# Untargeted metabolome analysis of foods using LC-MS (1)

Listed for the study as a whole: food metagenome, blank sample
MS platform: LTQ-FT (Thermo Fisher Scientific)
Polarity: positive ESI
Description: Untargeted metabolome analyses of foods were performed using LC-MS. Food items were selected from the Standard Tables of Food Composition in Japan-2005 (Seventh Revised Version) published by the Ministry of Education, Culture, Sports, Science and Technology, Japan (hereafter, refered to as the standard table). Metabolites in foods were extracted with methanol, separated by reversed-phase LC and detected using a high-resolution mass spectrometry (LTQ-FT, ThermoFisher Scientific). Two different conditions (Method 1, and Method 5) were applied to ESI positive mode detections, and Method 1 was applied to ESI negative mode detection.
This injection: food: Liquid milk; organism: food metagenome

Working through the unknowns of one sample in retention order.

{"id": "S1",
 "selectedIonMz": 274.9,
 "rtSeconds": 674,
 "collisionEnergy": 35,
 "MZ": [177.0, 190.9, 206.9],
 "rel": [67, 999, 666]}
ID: Reads as inorganic or metal-containing ion. The spectrum may be mixed.

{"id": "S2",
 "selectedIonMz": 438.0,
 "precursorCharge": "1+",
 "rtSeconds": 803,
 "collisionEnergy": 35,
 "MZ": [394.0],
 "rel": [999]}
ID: Reads as inorganic or metal-containing ion.

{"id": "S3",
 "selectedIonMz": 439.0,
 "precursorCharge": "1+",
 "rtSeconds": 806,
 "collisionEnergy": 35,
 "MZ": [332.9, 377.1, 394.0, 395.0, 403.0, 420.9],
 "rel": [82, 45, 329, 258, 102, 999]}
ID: Reads as inorganic or metal-containing ion.

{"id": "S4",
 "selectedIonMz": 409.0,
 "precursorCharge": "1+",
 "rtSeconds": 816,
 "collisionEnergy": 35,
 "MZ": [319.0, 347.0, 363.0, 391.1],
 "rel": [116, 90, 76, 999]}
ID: Reads as inorganic or metal-containing ion. A better scan would help confirm this.

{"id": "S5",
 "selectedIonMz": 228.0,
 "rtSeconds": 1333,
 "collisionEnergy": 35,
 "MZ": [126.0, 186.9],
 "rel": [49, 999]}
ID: Reads as inorganic or metal-containing ion.

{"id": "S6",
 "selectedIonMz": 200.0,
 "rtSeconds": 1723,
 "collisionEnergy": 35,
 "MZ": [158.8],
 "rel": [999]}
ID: Reads as inorganic or metal-containing ion.

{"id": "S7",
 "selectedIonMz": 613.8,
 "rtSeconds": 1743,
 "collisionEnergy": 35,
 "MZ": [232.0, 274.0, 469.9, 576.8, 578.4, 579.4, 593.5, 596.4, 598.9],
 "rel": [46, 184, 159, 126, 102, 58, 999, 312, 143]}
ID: Reads as inorganic or metal-containing ion. The spectrum may be mixed.

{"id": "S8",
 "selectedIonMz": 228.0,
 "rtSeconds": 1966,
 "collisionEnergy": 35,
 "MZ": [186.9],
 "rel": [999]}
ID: Reads as inorganic or metal-containing ion.

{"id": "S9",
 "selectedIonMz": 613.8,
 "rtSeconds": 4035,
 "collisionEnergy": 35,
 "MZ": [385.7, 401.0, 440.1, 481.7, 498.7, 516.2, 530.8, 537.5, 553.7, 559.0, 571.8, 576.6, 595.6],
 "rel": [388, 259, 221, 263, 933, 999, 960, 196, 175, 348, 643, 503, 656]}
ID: Reads as inorganic or metal-containing ion. The spectrum may be mixed.

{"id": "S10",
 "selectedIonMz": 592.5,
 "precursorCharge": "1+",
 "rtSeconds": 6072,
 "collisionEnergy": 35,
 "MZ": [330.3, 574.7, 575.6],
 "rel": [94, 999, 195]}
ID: Reads as inorganic or metal-containing ion. A better scan would help confirm this.

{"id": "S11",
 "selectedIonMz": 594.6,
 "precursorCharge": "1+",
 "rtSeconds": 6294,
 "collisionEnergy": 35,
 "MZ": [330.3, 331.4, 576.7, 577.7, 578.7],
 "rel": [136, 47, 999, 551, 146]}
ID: Reads as inorganic or metal-containing ion. A better scan would help confirm this.

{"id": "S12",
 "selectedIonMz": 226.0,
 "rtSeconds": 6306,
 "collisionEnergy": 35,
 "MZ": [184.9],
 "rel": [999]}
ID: Reads as inorganic or metal-containing ion.

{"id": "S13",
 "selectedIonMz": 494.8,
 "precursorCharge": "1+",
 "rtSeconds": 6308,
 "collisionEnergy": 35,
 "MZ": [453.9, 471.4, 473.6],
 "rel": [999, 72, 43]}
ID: Reads as inorganic or metal-containing ion.

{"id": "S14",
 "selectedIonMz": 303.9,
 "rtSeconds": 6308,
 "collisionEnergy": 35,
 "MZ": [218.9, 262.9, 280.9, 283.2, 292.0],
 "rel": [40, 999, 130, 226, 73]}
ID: Reads as inorganic or metal-containing ion.

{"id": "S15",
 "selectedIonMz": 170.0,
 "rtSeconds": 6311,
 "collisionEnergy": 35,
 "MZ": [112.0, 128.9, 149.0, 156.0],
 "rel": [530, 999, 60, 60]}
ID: Reads as inorganic or metal-containing ion. The spectrum may be mixed.
